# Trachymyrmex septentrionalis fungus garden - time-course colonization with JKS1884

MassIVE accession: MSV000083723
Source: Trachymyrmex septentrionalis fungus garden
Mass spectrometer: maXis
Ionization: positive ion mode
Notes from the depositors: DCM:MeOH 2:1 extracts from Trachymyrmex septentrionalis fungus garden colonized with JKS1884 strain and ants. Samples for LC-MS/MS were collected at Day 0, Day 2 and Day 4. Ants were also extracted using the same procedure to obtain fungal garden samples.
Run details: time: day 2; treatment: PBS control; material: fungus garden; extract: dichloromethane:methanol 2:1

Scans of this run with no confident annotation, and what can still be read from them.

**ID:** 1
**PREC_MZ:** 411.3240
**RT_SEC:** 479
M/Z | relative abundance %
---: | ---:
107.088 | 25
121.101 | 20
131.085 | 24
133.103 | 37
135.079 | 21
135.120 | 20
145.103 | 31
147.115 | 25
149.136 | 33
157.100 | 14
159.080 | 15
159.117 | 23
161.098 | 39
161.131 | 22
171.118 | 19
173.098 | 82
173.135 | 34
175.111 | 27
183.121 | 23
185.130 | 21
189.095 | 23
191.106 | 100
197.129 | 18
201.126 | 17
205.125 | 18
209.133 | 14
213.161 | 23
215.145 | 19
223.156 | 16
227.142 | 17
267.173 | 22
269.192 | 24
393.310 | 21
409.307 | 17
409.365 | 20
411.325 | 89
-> Tentative composition C28H43O2+. A better scan would help confirm this.

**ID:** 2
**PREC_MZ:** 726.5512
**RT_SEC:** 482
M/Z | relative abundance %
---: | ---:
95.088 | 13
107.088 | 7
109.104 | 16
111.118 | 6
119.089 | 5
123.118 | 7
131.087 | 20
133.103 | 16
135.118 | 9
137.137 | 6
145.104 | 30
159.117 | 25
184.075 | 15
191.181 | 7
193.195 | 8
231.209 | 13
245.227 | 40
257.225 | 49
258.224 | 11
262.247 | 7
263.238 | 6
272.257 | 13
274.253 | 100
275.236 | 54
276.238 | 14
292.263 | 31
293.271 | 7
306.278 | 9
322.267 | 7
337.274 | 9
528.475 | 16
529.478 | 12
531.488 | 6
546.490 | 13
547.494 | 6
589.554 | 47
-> Likely formula C41H75NO9 ([M+H]+, ion C41H76NO9+).

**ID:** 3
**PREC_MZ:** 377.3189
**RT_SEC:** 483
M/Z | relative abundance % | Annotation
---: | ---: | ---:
102.092 | 7 | 
107.092 | 7 | 
120.084 | 6 | 
142.081 | 8 | 
157.103 | 100 | C12H13+
158.104 | 7 | 
159.116 | 39 | 
160.125 | 6 | 
171.115 | 12 | 
183.121 | 8 | 
184.060 | 5 | 
185.134 | 9 | C14H17+
192.100 | 6 | 
193.120 | 6 | 
196.121 | 8 | 
206.202 | 6 | 
209.119 | 8 | 
210.146 | 12 | 
211.158 | 16 | 
223.150 | 8 | C17H19+
225.164 | 6 | C17H21+
235.156 | 7 | 
249.132 | 5 | 
249.167 | 6 | 
250.186 | 11 | 
251.161 | 6 | 
253.193 | 10 | 
254.194 | 6 | 
302.213 | 5 | 
311.296 | 6 | 
326.277 | 8 | 
362.298 | 6 | 
375.297 | 9 | 
377.314 | 37 | 
-> Tentative composition C28H41+. A better scan would help confirm this. (p = 0.89)

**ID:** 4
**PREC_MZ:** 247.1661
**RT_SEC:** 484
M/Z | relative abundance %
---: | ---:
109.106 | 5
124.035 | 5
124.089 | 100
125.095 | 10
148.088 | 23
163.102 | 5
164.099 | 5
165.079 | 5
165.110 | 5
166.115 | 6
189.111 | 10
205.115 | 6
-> Composition C12H19N6+; not identified further. A better scan would help confirm this. Much of the strong signal is not assigned to this ion.

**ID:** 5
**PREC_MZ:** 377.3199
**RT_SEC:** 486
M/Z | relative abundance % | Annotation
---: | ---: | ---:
95.090 | 2 | 
107.088 | 6 | 
121.104 | 5 | 
135.118 | 3 | 
142.080 | 7 | 
143.085 | 2 | 
145.102 | 2 | 
149.134 | 13 | C11H17+
155.087 | 3 | 
157.103 | 100 | C12H13+
158.107 | 11 | 
159.118 | 59 | C12H15+
160.122 | 8 | 
163.149 | 2 | 
171.117 | 10 | C13H15+
173.134 | 4 | C13H17+
183.119 | 5 | C14H15+
185.133 | 3 | 
197.133 | 8 | C15H17+
199.147 | 3 | 
209.135 | 3 | 
211.148 | 6 | C16H19+
223.149 | 3 | 
225.164 | 3 | 
237.164 | 4 | 
249.164 | 2 | 
250.170 | 2 | 
251.179 | 8 | 
252.187 | 5 | 
253.196 | 5 | C19H25+
375.303 | 4 | 
377.319 | 60 | C28H41+ precursor
-> Tentative composition C28H41+. (p = 0.75)

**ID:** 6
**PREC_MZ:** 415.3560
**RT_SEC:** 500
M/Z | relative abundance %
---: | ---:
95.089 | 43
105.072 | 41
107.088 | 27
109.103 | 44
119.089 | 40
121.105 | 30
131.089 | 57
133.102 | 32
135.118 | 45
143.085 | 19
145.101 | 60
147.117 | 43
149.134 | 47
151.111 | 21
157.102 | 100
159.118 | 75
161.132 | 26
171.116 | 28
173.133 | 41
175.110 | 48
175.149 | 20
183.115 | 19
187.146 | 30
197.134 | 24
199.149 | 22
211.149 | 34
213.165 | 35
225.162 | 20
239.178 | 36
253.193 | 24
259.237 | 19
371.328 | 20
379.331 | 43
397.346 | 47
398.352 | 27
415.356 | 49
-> Composition C28H47O2+; not identified further. A better scan would help confirm this.

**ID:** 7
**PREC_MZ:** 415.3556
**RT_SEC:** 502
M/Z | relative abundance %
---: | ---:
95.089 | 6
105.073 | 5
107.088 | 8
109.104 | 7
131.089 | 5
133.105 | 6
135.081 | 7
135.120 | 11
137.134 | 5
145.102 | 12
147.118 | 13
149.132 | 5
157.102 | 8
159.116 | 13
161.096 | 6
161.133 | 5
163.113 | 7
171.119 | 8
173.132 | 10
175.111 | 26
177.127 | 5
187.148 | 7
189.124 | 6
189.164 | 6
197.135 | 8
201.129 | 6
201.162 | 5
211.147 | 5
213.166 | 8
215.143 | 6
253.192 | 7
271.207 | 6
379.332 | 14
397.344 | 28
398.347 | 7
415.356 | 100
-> Composition C28H47O2+; not identified further. A better scan would help confirm this.

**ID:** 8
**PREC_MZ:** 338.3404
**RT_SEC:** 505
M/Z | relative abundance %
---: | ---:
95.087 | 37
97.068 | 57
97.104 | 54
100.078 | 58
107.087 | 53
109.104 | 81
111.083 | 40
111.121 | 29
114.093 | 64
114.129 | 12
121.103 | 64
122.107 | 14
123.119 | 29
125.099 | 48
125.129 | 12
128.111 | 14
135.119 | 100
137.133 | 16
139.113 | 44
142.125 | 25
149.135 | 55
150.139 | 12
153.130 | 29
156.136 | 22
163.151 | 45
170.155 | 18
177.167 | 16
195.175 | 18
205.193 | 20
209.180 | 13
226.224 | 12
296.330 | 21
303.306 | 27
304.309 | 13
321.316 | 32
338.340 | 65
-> Neutral losses: NH3 to 321.316, H2O + NH3 to 303.306. Small ions: 137.133 C10H17+, 114.129 C7H16N+, 95.087 C7H11+.

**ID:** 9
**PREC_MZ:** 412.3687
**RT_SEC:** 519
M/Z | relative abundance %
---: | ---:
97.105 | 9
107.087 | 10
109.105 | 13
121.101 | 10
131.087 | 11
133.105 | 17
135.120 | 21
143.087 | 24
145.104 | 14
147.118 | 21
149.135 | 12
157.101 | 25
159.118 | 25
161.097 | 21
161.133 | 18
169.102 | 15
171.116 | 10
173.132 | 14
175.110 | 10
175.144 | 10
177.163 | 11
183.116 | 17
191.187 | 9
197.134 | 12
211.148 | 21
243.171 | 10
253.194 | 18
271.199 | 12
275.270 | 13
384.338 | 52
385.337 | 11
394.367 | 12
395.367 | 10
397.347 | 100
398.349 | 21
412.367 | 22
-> Formula candidates: C27H46N3+ (score 0.12, explains 53%). Small ions: 169.102 C13H13+, 161.133 C12H17+, 159.118 C12H15+, 157.101 C12H13+, 147.118 C11H15+, 143.087 C11H11+, 131.087 C10H11+, 121.101 C9H13+, 107.087 C8H11+.

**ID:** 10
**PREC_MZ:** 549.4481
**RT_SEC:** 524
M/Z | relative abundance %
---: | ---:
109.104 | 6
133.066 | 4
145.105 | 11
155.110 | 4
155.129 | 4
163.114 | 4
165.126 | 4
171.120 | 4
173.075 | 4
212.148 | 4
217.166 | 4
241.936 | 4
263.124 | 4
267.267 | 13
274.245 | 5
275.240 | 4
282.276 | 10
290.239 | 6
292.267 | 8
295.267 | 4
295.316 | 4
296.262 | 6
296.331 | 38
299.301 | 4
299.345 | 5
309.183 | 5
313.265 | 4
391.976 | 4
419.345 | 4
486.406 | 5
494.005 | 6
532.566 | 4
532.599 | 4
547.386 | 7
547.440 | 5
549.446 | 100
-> Small ions: 155.129 C7H15N4+.

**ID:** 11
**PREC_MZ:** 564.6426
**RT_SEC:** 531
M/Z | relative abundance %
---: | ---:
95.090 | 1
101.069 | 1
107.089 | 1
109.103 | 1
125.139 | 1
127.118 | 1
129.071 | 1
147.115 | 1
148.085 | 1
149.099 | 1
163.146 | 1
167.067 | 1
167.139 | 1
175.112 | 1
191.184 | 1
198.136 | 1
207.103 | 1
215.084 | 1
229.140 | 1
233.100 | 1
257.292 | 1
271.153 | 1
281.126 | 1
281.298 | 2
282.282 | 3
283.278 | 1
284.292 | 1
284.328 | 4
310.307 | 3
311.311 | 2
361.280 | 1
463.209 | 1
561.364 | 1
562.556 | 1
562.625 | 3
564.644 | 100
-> Tentative composition C39H82N+.

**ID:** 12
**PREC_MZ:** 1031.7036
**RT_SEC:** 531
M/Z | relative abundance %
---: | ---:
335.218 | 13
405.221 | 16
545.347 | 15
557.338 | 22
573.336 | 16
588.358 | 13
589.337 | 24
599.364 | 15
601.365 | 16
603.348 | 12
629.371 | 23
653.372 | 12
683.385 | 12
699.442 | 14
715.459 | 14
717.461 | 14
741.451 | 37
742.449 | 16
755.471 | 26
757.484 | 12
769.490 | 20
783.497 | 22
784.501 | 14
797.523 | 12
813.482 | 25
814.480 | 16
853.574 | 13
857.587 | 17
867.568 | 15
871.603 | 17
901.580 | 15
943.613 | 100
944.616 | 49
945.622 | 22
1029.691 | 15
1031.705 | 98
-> Tentative composition C61H101NaO9P+. Another ion of the same compound would help confirm this.

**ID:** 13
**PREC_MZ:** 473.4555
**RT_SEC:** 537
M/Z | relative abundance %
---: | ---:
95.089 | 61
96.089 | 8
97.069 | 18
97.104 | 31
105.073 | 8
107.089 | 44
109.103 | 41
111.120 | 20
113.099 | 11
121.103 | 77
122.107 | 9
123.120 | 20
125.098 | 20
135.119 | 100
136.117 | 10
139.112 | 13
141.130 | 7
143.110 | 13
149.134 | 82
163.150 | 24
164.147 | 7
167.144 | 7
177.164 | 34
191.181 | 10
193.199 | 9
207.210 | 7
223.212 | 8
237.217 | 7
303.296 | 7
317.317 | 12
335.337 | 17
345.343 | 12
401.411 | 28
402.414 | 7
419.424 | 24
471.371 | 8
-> Likely formula C29H60O4 ([M+H]+, ion C29H61O4+). Much of the strong signal is not assigned to this ion.

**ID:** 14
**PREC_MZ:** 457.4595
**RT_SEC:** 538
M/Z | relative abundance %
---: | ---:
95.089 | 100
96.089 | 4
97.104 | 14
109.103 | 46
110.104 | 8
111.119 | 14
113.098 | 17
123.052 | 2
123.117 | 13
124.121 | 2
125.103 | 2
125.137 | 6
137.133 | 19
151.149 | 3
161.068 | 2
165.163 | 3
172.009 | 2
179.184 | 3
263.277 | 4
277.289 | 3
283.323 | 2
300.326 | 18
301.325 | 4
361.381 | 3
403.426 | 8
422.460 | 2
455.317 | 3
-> Likely formula C29H60O3 ([M+H]+, ion C29H61O3+). Much of the strong signal is not assigned to this ion.

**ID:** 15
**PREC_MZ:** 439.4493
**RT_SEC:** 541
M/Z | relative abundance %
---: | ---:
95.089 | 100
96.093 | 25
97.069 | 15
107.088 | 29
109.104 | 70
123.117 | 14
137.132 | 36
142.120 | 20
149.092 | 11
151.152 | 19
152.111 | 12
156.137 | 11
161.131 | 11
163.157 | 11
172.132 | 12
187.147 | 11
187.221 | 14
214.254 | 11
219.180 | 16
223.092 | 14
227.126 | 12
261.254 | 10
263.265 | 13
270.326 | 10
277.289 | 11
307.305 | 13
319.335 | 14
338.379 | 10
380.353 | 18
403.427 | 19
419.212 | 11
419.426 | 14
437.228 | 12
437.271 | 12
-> Tentative composition C29H59O2+.

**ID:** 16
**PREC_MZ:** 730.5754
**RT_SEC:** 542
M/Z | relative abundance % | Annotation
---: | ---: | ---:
117.093 | 6 | 
133.098 | 10 | 
135.116 | 14 | C10H15+
137.136 | 10 | 
141.161 | 8 | 
147.073 | 6 | 
168.058 | 6 | 
169.196 | 19 | C12H25+
173.119 | 6 | C9H17O3+
175.111 | 13 | 
184.075 | 35 | C5H15NO4P+
197.225 | 6 | 
205.118 | 6 | 
207.133 | 6 | 
239.179 | 6 | 
253.285 | 12 | 
275.203 | 7 | C18H27O2+
277.208 | 7 | 
278.218 | 9 | 
281.101 | 7 | 
306.276 | 20 | 
307.300 | 10 | C21H39O+
309.300 | 6 | 
309.325 | 6 | 
327.324 | 8 | 
331.217 | 6 | 
339.290 | 67 | C21H39O3+
340.294 | 8 | 
363.265 | 8 | 
392.285 | 11 | 
425.314 | 7 | 
471.194 | 6 | 
589.552 | 100 | 
590.555 | 50 | 
591.491 | 7 | 
591.555 | 12 | 
-> Tentative composition C41H81NO7P+. Likely class: Glycerophospholipids. (p = 0.75)
